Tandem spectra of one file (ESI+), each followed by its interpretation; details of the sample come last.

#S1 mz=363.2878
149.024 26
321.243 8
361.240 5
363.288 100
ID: Best ion formula, uncertain: C21H40NaO3+. A better scan would help confirm this. Retention time: 5.2 min.

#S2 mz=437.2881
267.157 29 C13H24NaO4+
268.160 3
307.189 45 C16H28NaO4+
308.193 9
309.202 3
356.267 2
437.288 100 C23H42NaO6+ (precursor)
ID: Best ion formula, uncertain: C23H42NaO6+. A better scan would help confirm this. Estimated probability 0.69. Retention time: 5.1 min.

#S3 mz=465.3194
267.158 8 C13H24NaO4+
295.189 8 C15H28NaO4+
309.204 14 C16H30NaO4+
323.220 16 C17H32NaO4+
324.223 4
335.221 12 C18H32NaO4+
393.299 6
421.293 4 C23H42NaO5+
463.340 14
465.319 100 C25H46NaO6+ (precursor)
ID: Best ion formula, uncertain: C25H46NaO6+. A better scan would help confirm this. Estimated probability 0.70. Retention time: 5.2 min.

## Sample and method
Acquired on: maXis
Method: LC-MS/MS, maXis Q-ToF, positive mode
Run type: standard
Material: synthetic acyl ester mixture with fatty acid C7:0
Data set: Synthetic mixtures of acyl esters
